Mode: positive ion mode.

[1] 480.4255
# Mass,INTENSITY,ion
57.0704,999,C4H9+
59.0496,702,C3H7O+
69.0702,241,C5H9+
71.0858,948,C5H11+
85.1013,778,C6H13+
87.0805,458,C5H11O+
97.1012,170,C7H13+
103.0754,495,C5H11O2+
271.2629,439,
329.3051,145,
Assignment: Tentatively CCCCCCCCCCCCCOCC(C)OCC(C)OCC(C)OCCOCCO or a related isomer (C26H54O6, [M+NH4]+). Class: Organooxygen compounds. RT = 8.2 min.
Chance of each structure for C26H54O6 [M+NH4]+: CCCCCCCCCCCCCOCC(C)OCC(C)OCC(C)OCCOCCO 35%; CCCCCCCCCCCCCCOCC(C)OCC(C)OCCOCCOCCO 5%; not listed 60%

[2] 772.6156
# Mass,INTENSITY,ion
57.0704,874,C4H9+
59.0496,320,C3H7O+
71.0858,874,C5H11+
73.0651,191,C4H9O+
85.1013,675,C6H13+
89.0597,999,C4H9O2+
97.1012,193,C7H13+
117.0911,379,C6H13O2+
133.0857,214,C6H13O3+
301.2729,204,C18H37O3+
Assignment: Tentatively CCCCCCCCCCCCCCCCCCOCCOCCOCCOCCOCCOCCOCCOCCOCCOCCOCCO or a related isomer (C40H82O12, [M+NH4]+). Class: Organooxygen compounds. RT = 8.2 min.
Chance of each structure for C40H82O12 [M+NH4]+: CCCCCCCCCCCCCCCCCCOCCOCCOCCOCCOCCOCCOCCOCCOCCOCCOCCO 56%; not listed 44%

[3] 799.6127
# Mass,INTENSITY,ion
57.0703,641,C4H9+
59.0496,90,C3H7O+
71.0858,535,C5H11+
73.0650,266,C4H9O+
85.1014,414,C6H13+
87.0442,89,C4H7O2+
89.0597,999,C4H9O2+
117.0913,177,C6H13O2+
133.0860,93,C6H13O3+
257.2500,64,
Assignment: Likely formula C42H86O13 ([M+H]+, ion C42H87O13+). RT = 8.3 min.
Chance of each structure for C42H86O13 [M+H]+: CCCCCCCCCCCCCCCCCCOCCOCCOCCOCCOCCOCCOCCOCCOCCOCCOCCOCCO 35%; CC(CCC(COCCOCCOCCOCCOCCOCCOCCOCCOCCOCCOCCOCCO)C(C)CC(C)(C)C)CC(C)(C)C 4%; not listed 61%

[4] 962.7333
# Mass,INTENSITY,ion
57.0704,624,C4H9+
59.0496,187,C3H7O+
71.0858,571,C5H11+
73.0651,236,C4H9O+
85.1013,440,C6H13+
87.0442,152,C4H7O2+
89.0598,999,C4H9O2+
117.0910,340,C6H13O2+
133.0859,184,C6H13O3+
177.1122,131,C8H17O4+
Assignment: Ion formula probably C49H104NO16+. RT = 8.3 min

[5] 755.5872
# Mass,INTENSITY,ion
57.0704,897,C4H9+
59.0498,106,C3H7O+
71.0859,969,C5H11+
73.0649,100,C4H9O+
85.1013,592,C6H13+
89.0597,999,C4H9O2+
117.0909,352,C6H13O2+
133.0856,90,C6H13O3+
447.3440,80,
563.8361,88,
Assignment: Ion formula probably C40H83O12+. Another ion of the same compound would help confirm this. RT = 8.3 min

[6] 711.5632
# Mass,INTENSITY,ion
57.0703,372,C4H9+
59.0496,124,C3H7O+
71.0859,431,C5H11+
85.1012,238,C6H13+
87.0441,47,C4H7O2+
89.0598,999,
117.0912,46,C6H13O2+
131.1067,134,C7H15O2+
177.1117,43,
257.2472,120,C16H33O2+
Assignment: Likely formula C38H78O11 ([M+H]+, ion C38H79O11+). Class: Organooxygen compounds. RT = 8.4 min.
Chance of each structure for C38H78O11 [M+H]+: CCCCCCCCCCCCCCCCCCOCCOCCOCCOCCOCCOCCOCCOCCOCCOCCO 11%; CCCCCCCCCCCCCCOCC(C)OCC(C)OCC(C)OCC(C)OCCOCCOCCOCCOCCOCCO 10%; CCCCCCCCCCCCCCCOCC(C)OCC(C)OCC(C)OCCOCCOCCOCCOCCOCCOCCO 4%; not listed 75%

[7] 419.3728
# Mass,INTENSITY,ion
57.0339,46,C3H5O+
57.0704,950,C4H9+
59.0496,530,C3H7O+
71.0858,999,C5H11+
85.1013,633,C6H13+
99.1168,71,C7H15+
113.1325,40,C8H17+
117.0912,151,C6H13O2+
Assignment: Tentatively CCCCCCCCCCCCOCC(C)OCC(C)OCC(C)OCC(C)O or a related isomer (C24H50O5, [M+H]+). Class: Organooxygen compounds. RT = 8.4 min.
Chance of each structure for C24H50O5 [M+H]+: CCCCCCCCCCCCOCC(C)OCC(C)OCC(C)OCC(C)O 55%; 2-[2-[2-(2-dodecoxypropoxy)propoxy]propoxy]propan-1-ol, CCCCCCCCCCCCOC(C)COC(C)COC(C)COC(C)CO 20%; not listed 25%

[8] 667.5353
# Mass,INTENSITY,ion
57.0704,915,C4H9+
59.0497,190,C3H7O+
71.0858,999,C5H11+
85.1012,727,C6H13+
87.0441,81,C4H7O2+
89.0598,444,
97.1014,193,C7H13+
99.1168,96,C7H15+
117.0910,94,C6H13O2+
158.9640,163,
Assignment: Tentatively CCCCCCCCCCCCCCCCCCOCCOCCOCCOCCOCCOCCOCCOCCOCCO or a related isomer (C36H74O10, [M+H]+). Class: Organooxygen compounds. RT = 8.5 min.
Chance of each structure for C36H74O10 [M+H]+: CCCCCCCCCCCCCCCCCCOCCOCCOCCOCCOCCOCCOCCOCCOCCO 51%; not listed 49%

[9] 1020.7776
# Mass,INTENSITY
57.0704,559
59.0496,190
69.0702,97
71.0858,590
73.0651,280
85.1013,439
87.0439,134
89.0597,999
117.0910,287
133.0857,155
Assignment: Low-mass fragments fit 133.0857 C6H13O3+, 117.0910 C6H13O2+, 89.0597 C4H9O2+, 87.0439 C4H7O2+, 85.1013 C6H13+, 73.0651 C4H9O+, 71.0858 C5H11+, 69.0702 C5H9+, 59.0496 C3H7O+, 57.0704 C4H9+. RT = 8.5 min

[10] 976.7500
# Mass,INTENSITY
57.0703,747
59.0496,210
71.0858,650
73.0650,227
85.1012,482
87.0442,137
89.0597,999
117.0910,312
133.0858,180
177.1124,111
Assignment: Low-mass fragments fit 133.0858 C6H13O3+, 117.0910 C6H13O2+, 89.0597 C4H9O2+, 87.0442 C4H7O2+, 85.1012 C6H13+, 73.0650 C4H9O+, 71.0858 C5H11+, 59.0496 C3H7O+, 57.0703 C4H9+. RT = 8.5 min

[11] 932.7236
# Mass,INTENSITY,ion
57.0703,667,C4H9+
59.0495,273,C3H7O+
71.0858,580,C5H11+
73.0650,185,C4H9O+
85.1013,451,C6H13+
87.0439,155,C4H7O2+
89.0597,999,C4H9O2+
117.0909,303,C6H13O2+
133.0860,157,C6H13O3+
257.2475,165,C16H33O2+
Assignment: Likely formula C48H98O15 ([M+NH4]+, ion C48H102NO15+). Class: Organooxygen compounds. RT = 8.6 min.
Chance of each structure for C48H98O15 [M+NH4]+: CCCCCCCCCCCCCCOCC(C)OCC(C)OCC(C)OCC(C)OCC(C)OCC(C)OCCOCCOCCOCCOCCOCCOCCOCCO (in silico) 13%; not listed 87%

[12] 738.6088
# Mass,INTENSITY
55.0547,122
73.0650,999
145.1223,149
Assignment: Formula candidates: C40H84NO10+ (score 0.55, explains 87%). Under C40H84NO10+: peaks explained: 145.1223 C8H17O2+, 73.0650 C4H9O+, 55.0547 C4H7+. RT = 8.6 min

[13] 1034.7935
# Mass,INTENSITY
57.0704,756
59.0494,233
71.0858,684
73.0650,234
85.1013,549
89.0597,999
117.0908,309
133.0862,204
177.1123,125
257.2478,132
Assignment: Low-mass fragments fit 133.0862 C6H13O3+, 117.0908 C6H13O2+, 89.0597 C4H9O2+, 85.1013 C6H13+, 73.0650 C4H9O+, 71.0858 C5H11+, 59.0494 C3H7O+, 57.0704 C4H9+. RT = 8.7 min

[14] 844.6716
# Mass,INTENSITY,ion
57.0704,502,C4H9+
59.0496,184,C3H7O+
71.0858,463,C5H11+
73.0650,99,C4H9O+
85.1013,357,C6H13+
89.0597,999,
117.0910,112,C6H13O2+
131.1067,153,C7H15O2+
177.1122,86,
257.2474,220,C16H33O2+
Assignment: Likely formula C44H90O13 ([M+NH4]+, ion C44H94NO13+). Class: Organooxygen compounds. RT = 8.7 min.
Chance of each structure for C44H90O13 [M+NH4]+: CCCCCCCCCCCCCCOCC(C)OCC(C)OCC(C)OCC(C)OCC(C)OCC(C)OCCOCCOCCOCCOCCOCCO 11%; not listed 89%

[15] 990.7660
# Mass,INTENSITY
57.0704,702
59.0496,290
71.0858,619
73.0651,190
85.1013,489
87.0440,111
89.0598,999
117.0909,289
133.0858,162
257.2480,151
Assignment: Low-mass fragments fit 133.0858 C6H13O3+, 117.0909 C6H13O2+, 89.0598 C4H9O2+, 87.0440 C4H7O2+, 85.1013 C6H13+, 73.0651 C4H9O+, 71.0858 C5H11+, 59.0496 C3H7O+, 57.0704 C4H9+. RT = 8.8 min

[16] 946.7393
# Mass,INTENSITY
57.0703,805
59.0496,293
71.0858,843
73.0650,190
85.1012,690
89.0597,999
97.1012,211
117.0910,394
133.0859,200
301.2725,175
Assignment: Low-mass fragments fit 133.0859 C6H13O3+, 117.0910 C6H13O2+, 97.1012 C7H13+, 89.0597 C4H9O2+, 85.1012 C6H13+, 73.0650 C4H9O+, 71.0858 C5H11+, 59.0496 C3H7O+, 57.0703 C4H9+. RT = 8.8 min

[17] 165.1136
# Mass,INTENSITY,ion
59.0609,98,C2H7N2+
83.0606,153,C4H7N2+ (loss of C4H6N2)
107.0603,408,C6H7N2+ (loss of C2H6N2)
120.0808,999,
124.0870,830,C6H10N3+ (loss of C2H3N)
125.0711,45,
148.0869,502,C8H10N3+ (loss of NH3)
165.1135,300,C8H13N4+ precursor
Assignment: Composition C8H13N4+; not identified further. RT = 9.0 min

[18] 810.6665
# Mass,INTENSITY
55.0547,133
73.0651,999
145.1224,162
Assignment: Low-mass fragments fit 145.1224 C8H17O2+, 73.0651 C4H9O+, 55.0547 C4H7+. RT = 9.0 min

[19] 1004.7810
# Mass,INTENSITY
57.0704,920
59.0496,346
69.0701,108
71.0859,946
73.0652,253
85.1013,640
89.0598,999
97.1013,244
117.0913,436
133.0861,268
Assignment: Low-mass fragments fit 133.0861 C6H13O3+, 117.0913 C6H13O2+, 97.1013 C7H13+, 89.0598 C4H9O2+, 85.1013 C6H13+, 73.0652 C4H9O+, 71.0859 C5H11+, 69.0701 C5H9+, 59.0496 C3H7O+, 57.0704 C4H9+. RT = 9.0 min

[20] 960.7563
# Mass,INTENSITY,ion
57.0704,527,C4H9+
59.0496,214,C3H7O+
71.0858,514,C5H11+
73.0650,106,C4H9O+
85.1012,332,C6H13+
87.0442,61,C4H7O2+
89.0598,999,C4H9O2+
131.1069,137,C7H15O2+
257.2477,256,C16H33O2+
447.3473,60,C28H47O4+
Assignment: Likely formula C50H102O15 ([M+NH4]+, ion C50H106NO15+). RT = 9.0 min.
Chance of each structure for C50H102O15 [M+NH4]+: CCCCCCCCCCCCCCCCCCCCCCOCCOCCOCCOCCOCCOCCOCCOCCOCCOCCOCCOCCOCCOCCO (in silico) 15%; not listed 85%

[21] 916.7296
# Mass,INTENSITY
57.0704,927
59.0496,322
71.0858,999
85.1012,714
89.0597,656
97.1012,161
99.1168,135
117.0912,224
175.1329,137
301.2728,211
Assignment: Low-mass fragments fit 117.0912 C6H13O2+, 99.1168 C7H15+, 97.1012 C7H13+, 89.0597 C4H9O2+, 85.1012 C6H13+, 71.0858 C5H11+, 59.0496 C3H7O+, 57.0704 C4H9+. RT = 9.1 min

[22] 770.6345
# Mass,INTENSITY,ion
57.0703,886,C4H9+
59.0496,371,C3H7O+
71.0858,999,C5H11+
85.1012,743,C6H13+
89.0597,545,
97.1012,326,C7H13+
117.0910,280,C6H13O2+
158.9641,301,
226.9517,519,
329.3044,261,C20H41O3+
Assignment: Likely formula C41H84O11 ([M+NH4]+, ion C41H88NO11+). RT = 9.2 min.
Chance of each structure for C41H84O11 [M+NH4]+: CCCCCCCCCCCCCCCOCC(C)OCC(C)OCC(C)OCC(C)OCC(C)OCC(C)OCCOCCOCCOCCO 8%; CCCCCCCCCCCCCCOCC(C)OCC(C)OCC(C)OCC(C)OCC(C)OCC(C)OCC(C)OCCOCCOCCO (in silico) 3%; not listed 89%

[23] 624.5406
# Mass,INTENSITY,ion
57.0703,999,C4H9+
59.0496,594,C3H7O+
69.0700,245,C5H9+
71.0859,829,C5H11+
85.1012,675,C6H13+
87.0805,303,C5H11O+
97.1010,297,C7H13+
103.0755,459,C5H11O2+
216.9233,131,
299.2937,398,C19H39O2+
Assignment: Ion formula probably C34H74NO8+. RT = 9.2 min.
Chance of each structure for C34H70O8 [M+NH4]+: CCCCCCCCCCCCCCCOCC(C)OCC(C)OCC(C)OCC(C)OCC(C)OCCOCCO 6%; CCCCCCCCCCCCCOCC(C)OCC(C)OCC(C)OCC(C)OCC(C)OCC(C)OCC(C)O (in silico) 6%; CCCCCCCCCCCCCCCCOCC(C)OCC(C)OCC(C)OCC(C)OCCOCCOCCO (in silico) 5%; not listed 83%

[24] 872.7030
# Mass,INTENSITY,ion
57.0704,470,C4H9+
59.0495,177,C3H7O+
69.0703,45,C5H9+
71.0858,401,C5H11+
73.0651,85,C4H9O+
85.1013,270,C6H13+
89.0597,999,
131.1067,205,C7H15O2+
257.2477,88,C16H33O2+
315.2892,83,C19H39O3+
Assignment: Likely formula C46H94O13 ([M+NH4]+, ion C46H98NO13+). RT = 9.2 min.
Chance of each structure for C46H94O13 [M+NH4]+: CCCCCCCCCCCCCCCCCCCCCCOCCOCCOCCOCCOCCOCCOCCOCCOCCOCCOCCOCCO (in silico) 6%; CCCCCCCCCCCCCCCCOCC(C)OCC(C)OCC(C)OCC(C)OCC(C)OCC(C)OCCOCCOCCOCCOCCOCCO (in silico) 6%; not listed 88%

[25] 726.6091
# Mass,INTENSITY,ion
57.0704,362,C4H9+
59.0496,214,C3H7O+
71.0859,355,C5H11+
85.1011,277,C6H13+
87.0441,133,C4H7O2+
89.0597,999,
97.1009,54,C7H13+
131.1065,205,C7H15O2+
285.2785,153,C18H37O2+
343.3179,56,
Assignment: Likely formula C39H80O10 ([M+NH4]+, ion C39H84NO10+). Class: Organooxygen compounds. RT = 9.2 min.
Chance of each structure for C39H80O10 [M+NH4]+: CCCCCCCCCCCCOCC(C)OCC(C)OCC(C)OCC(C)OCC(C)OCC(C)OCC(C)OCC(C)OCC(C)O (in silico) 13%; CCCCCCCCCCCCOC(C)COC(C)COC(C)COC(C)COC(C)COC(C)COC(C)COC(C)COC(C)CO 10%; not listed 77%

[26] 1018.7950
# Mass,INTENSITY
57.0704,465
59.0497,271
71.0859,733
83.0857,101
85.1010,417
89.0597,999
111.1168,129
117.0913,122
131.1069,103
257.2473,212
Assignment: Low-mass fragments fit 131.1069 C7H15O2+, 117.0913 C6H13O2+, 111.1168 C8H15+, 89.0597 C4H9O2+, 85.1010 C6H13+, 83.0857 C6H11+, 71.0859 C5H11+, 59.0497 C3H7O+, 57.0704 C4H9+. RT = 9.2 min

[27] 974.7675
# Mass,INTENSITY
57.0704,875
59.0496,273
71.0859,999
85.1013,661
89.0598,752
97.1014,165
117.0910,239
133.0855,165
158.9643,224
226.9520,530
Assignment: Low-mass fragments fit 117.0910 C6H13O2+, 97.1014 C7H13+, 89.0598 C4H9O2+, 85.1013 C6H13+, 71.0859 C5H11+, 59.0496 C3H7O+, 57.0704 C4H9+. RT = 9.3 min

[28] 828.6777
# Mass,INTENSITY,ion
57.0704,999,C4H9+
59.0495,397,C3H7O+
69.0704,187,C5H9+
71.0859,912,C5H11+
83.0860,190,C6H11+
85.1013,597,C6H13+
89.0597,549,
97.1009,303,C7H13+
111.1169,182,C8H15+
117.0914,220,C6H13O2+
Assignment: Ion formula probably C44H94NO12+. RT = 9.3 min.
Chance of each structure for C44H90O12 [M+NH4]+: CCCCCCCCCCCCOCCOCCOCCOCCOCCOCCOCCOCCOCCOCCOCCOCCCCCCCCCC 13%; CCCCCCCCCCCCCCCCCCOCCOCCOCCOCCOCCOCCOCCOCCOCCOCCOCCOCCCC 8%; CCCCCCCCOCCOCCOCCOCCOCCOCCCCCCCCOCCOCCOCCOCCOCCOCCCCCCCC 4%; not listed 75%

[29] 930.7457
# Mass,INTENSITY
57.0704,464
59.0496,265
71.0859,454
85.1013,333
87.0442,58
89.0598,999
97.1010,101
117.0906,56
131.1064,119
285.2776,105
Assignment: Low-mass fragments fit 97.1010 C7H13+, 89.0598 C4H9O2+, 87.0442 C4H7O2+, 85.1013 C6H13+, 71.0859 C5H11+, 59.0496 C3H7O+, 57.0704 C4H9+. RT = 9.4 min

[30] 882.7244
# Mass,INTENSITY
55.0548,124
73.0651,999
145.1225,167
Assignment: Low-mass fragments fit 145.1225 C8H17O2+, 73.0651 C4H9O+, 55.0548 C4H7+. RT = 9.4 min

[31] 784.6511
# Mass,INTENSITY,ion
57.0704,320,C4H9+
59.0496,216,C3H7O+
71.0859,338,C5H11+
73.0651,68,C4H9O+
85.1013,196,C6H13+
87.0440,79,C4H7O2+
89.0598,999,
131.1074,252,C7H15O2+
285.2791,63,C18H37O2+
447.3456,59,
Assignment: Likely formula C42H86O11 ([M+NH4]+, ion C42H90NO11+). RT = 9.4 min.
Chance of each structure for C42H86O11 [M+NH4]+: CCCCCCCCCCCCCCCCCCCCCCOCCOCCOCCOCCOCCOCCOCCOCCOCCOCCO 30%; CCCCCCCCCCCCCCCCCCCCOCC(C)OCC(C)OCCOCCOCCOCCOCCOCCOCCOCCO (in silico) 3%; not listed 67%

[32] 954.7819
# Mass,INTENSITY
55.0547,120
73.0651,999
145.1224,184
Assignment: Low-mass fragments fit 145.1224 C8H17O2+, 73.0651 C4H9O+, 55.0547 C4H7+. RT = 9.8 min

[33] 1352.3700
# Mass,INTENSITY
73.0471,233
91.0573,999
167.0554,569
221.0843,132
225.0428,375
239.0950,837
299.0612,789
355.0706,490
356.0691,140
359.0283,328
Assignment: Reads as siloxane background ion. RT = 11.4 min

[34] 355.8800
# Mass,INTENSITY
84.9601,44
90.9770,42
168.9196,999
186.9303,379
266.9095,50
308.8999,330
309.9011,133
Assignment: Reads as inorganic or metal-containing ion. RT = 12.0 min

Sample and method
Species: Homo sapiens
Acquired on: Q Exactive
Study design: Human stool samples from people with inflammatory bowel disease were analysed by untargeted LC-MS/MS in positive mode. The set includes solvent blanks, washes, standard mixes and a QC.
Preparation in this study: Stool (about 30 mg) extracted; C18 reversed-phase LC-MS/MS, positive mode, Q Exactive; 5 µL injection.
Material: feces
Clinical group: inflammatory bowel disease
Method: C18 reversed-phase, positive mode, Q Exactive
Project: SEED - Hyperbaric
Accession: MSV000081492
